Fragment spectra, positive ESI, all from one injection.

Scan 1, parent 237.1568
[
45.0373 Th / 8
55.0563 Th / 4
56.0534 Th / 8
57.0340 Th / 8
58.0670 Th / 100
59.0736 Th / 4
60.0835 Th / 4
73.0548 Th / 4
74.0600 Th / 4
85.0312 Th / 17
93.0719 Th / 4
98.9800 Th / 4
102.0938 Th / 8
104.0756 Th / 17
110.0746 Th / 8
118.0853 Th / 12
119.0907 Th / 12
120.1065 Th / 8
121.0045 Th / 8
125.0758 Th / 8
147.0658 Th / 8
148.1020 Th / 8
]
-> Best ion formula, uncertain: C13H21N2O2+. A better scan would help confirm this. (p = 0.76). RT 4.6 min.
Peak formulas, by exact mass: 93.0719: C7H9+; 74.0600: C3H8NO+; 58.0670: C3H8N+; 57.0340: C3H5O+

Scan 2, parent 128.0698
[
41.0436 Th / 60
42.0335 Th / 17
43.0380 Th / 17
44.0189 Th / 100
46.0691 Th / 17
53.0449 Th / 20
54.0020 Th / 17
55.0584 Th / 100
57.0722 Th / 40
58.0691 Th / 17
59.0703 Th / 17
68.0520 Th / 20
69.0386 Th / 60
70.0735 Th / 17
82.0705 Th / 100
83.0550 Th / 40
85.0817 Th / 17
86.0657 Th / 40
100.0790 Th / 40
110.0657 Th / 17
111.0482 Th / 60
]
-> Ion C6H10NO2+, likely [M+H]+ of C6H9NO2; structure open. Much of the strong signal is not assigned to this ion. RT 4.6 min.

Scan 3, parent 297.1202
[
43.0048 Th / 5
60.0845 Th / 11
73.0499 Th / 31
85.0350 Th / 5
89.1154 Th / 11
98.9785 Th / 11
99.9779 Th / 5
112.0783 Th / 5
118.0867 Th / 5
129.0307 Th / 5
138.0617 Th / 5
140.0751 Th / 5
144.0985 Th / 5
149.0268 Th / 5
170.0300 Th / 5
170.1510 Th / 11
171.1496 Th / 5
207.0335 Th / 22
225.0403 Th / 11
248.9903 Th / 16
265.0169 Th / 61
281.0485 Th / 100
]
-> Best ion formula, uncertain: C12H22KN2O4+. This ion alone may not settle the call. Much of the strong signal is not assigned to this ion. RT 4.6 min.

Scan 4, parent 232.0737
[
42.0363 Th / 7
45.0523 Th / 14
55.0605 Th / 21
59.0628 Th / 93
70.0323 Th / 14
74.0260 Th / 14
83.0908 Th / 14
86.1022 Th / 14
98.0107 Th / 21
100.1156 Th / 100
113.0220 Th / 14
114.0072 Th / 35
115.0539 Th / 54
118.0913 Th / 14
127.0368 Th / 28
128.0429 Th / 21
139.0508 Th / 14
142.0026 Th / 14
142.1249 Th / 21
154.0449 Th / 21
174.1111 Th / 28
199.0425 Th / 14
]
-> No formula scored well. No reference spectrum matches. RT 4.6 min.

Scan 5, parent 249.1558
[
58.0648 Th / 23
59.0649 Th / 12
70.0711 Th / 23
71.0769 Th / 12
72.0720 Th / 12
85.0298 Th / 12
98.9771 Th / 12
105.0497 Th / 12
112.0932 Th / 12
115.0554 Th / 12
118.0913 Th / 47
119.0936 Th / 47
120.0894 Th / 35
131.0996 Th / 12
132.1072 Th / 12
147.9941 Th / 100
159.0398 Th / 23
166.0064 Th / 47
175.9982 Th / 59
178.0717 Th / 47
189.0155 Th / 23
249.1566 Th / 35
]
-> Small ions: 58.0648 C3H8N+. No formula scored well. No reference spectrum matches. RT 4.6 min.

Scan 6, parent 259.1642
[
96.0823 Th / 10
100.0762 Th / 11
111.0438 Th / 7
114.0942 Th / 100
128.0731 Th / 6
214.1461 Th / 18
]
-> Ion C12H23N2O4+, likely [M+H]+ of C12H22N2O4; structure open. Much of the strong signal is not assigned to this ion. RT 4.6 min.

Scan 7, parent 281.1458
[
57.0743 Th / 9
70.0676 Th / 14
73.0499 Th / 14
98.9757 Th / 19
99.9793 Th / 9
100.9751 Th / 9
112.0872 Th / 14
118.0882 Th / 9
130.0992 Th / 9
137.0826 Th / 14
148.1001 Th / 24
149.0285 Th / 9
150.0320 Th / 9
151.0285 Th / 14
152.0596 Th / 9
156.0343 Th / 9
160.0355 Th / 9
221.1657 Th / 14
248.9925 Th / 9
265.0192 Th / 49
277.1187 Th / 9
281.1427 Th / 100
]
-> Small ions: 118.0882 C5H12NO2+. No formula scored well. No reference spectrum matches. RT 4.6 min.

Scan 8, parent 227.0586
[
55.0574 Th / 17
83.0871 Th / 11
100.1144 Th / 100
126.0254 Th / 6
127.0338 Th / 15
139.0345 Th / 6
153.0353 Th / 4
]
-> Small ions: 83.0871 C6H11+. No formula scored well. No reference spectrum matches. The spectrum may be mixed. RT 4.6 min.

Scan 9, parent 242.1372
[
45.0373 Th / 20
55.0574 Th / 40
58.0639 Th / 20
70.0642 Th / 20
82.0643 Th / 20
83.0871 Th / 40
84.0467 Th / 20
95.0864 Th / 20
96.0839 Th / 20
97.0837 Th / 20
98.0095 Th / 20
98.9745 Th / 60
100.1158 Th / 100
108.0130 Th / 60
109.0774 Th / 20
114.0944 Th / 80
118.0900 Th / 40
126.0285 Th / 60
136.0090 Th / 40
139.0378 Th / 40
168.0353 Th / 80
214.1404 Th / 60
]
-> Ion formula C12H20NO4+; adduct and structure open. This ion alone may not settle the call. Much of the strong signal is not assigned to this ion. RT 4.6 min.

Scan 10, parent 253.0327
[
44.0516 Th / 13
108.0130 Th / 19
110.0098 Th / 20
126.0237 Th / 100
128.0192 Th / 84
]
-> Ranked ion formulas (unconfirmed): C3H15N2O7P2+ 0.17. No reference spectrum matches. RT 4.6 min.

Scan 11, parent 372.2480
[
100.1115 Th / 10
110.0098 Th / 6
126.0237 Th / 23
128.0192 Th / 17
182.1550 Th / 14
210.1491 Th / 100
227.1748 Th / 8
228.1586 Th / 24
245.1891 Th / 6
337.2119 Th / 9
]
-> Ion C18H34N3O5+, likely [M+H]+ of C18H33N3O5; structure open. A better scan would help confirm this. (p = 0.71). RT 4.6 min.
Peak formulas, by exact mass: 337.2119: C18H29N2O4+ (H2O + NH3 lost); 245.1891: C12H25N2O3+; 210.1491: C12H20NO2+; 182.1550: C11H20NO+; 110.0098: CH4NO5+; 100.1115: C6H14N+

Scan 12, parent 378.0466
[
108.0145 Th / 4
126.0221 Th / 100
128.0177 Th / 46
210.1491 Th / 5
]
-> Ranked ion formulas (unconfirmed): C11H17NNaO10S+ 0.20; C17H16NO5S2+ 0.09. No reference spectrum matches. RT 4.6 min.

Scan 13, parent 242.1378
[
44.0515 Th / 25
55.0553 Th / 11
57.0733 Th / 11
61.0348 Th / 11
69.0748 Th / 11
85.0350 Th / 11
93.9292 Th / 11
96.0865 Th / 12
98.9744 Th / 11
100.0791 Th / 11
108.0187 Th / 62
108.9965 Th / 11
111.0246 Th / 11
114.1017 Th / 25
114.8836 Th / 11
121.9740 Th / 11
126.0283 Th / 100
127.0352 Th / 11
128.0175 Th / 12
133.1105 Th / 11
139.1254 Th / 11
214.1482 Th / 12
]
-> Ion formula C12H20NO4+; adduct and structure open. This ion alone may not settle the call. Much of the strong signal is not assigned to this ion. RT 4.7 min.

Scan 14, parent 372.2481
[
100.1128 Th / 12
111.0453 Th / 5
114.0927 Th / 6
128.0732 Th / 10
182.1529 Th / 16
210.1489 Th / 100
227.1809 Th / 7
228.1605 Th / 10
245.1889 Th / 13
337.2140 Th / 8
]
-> Ion C18H34N3O5+, likely [M+H]+ of C18H33N3O5; structure open. (p = 0.76). RT 4.7 min.
Peak formulas, by exact mass: 337.2140: C18H29N2O4+ (H2O + NH3 lost); 245.1889: C12H25N2O3+; 228.1605: C12H22NO3+; 227.1809: C17H23+; 210.1489: C12H20NO2+; 128.0732: C6H10NO2+; 114.0927: C6H12NO+; 111.0453: C6H7O2+; 100.1128: C6H14N+

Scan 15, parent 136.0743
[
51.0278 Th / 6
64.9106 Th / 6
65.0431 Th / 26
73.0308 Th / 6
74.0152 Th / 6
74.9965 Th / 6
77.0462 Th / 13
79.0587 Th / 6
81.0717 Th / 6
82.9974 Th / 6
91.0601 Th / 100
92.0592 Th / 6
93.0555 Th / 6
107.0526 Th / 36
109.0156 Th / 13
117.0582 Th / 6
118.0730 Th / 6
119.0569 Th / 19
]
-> Ion formula C8H10NO+; adduct and structure open. A better scan would help confirm this. Much of the strong signal is not assigned to this ion. RT 4.7 min.

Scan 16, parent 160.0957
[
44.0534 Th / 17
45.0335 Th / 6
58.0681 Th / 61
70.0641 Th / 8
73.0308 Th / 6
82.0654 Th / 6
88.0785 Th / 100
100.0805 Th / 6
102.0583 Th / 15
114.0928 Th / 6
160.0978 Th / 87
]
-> Best ion formula, uncertain: C7H14NO3+. This ion alone may not settle the call. Much of the strong signal is not assigned to this ion. RT 4.7 min.

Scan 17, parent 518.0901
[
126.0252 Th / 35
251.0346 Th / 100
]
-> Ranked ion formulas (unconfirmed): C16H25NO16P+ 0.16. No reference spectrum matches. The spectrum may be mixed. RT 4.7 min.

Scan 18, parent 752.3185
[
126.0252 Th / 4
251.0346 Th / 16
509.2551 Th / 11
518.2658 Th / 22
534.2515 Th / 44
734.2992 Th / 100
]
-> Ranked ion formulas (unconfirmed): C47H46NO8+ 0.19. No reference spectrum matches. RT 4.7 min.

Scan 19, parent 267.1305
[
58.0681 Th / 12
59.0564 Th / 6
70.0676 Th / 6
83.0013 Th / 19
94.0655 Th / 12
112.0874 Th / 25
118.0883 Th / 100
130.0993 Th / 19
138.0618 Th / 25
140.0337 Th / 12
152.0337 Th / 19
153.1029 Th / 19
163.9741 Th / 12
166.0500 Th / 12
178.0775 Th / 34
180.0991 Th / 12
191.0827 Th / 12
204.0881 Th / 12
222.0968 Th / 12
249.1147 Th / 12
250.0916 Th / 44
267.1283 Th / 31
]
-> No formula scored well. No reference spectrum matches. RT 4.7 min.

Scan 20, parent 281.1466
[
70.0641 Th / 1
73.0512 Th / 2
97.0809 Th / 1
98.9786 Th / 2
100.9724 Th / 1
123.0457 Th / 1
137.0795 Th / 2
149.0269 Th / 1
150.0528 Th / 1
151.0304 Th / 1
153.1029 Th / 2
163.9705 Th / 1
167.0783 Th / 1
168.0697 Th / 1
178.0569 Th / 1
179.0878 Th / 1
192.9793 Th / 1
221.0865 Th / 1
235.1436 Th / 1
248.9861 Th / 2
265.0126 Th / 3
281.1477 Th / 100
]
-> Ion formula C12H22N2NaO4+; adduct and structure open. This ion alone may not settle the call. RT 4.7 min.

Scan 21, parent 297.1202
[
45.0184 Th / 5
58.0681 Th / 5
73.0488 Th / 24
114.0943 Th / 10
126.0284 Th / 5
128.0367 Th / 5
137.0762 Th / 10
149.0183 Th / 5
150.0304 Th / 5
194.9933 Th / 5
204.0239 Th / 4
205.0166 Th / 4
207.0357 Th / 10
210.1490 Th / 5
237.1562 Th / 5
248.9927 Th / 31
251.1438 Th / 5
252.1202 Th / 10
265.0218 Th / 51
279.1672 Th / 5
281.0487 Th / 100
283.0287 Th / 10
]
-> Ion formula C12H22KN2O4+; adduct and structure open. This ion alone may not settle the call. Much of the strong signal is not assigned to this ion. RT 4.7 min.

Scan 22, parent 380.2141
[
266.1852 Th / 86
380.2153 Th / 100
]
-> Ion C17H31N3NaO5+, likely [M+Na]+ of C17H31N3O5; structure open. This ion alone may not settle the call. (p = 0.88). RT 4.7 min.
Peak formulas, by exact mass: 380.2153: C17H31N3NaO5+ (precursor); 266.1852: C12H25N3NaO2+

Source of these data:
Species: Haliotis discus hannai
Acquired on: ABI Sciex 5600 TripleTOF
Method: positive ion mode, HILIC
Treatment: 31 °C acute heat for 3 hours
Material: hepatopancreas
Acclimation: 30 °C for 62 days
Run details: heat exposure: group H exposure to 31°C for 3hours; chromatography: HILIC; Acquity UPLC BEH Amide (100 x 2.1mm, 1.7µm)
Data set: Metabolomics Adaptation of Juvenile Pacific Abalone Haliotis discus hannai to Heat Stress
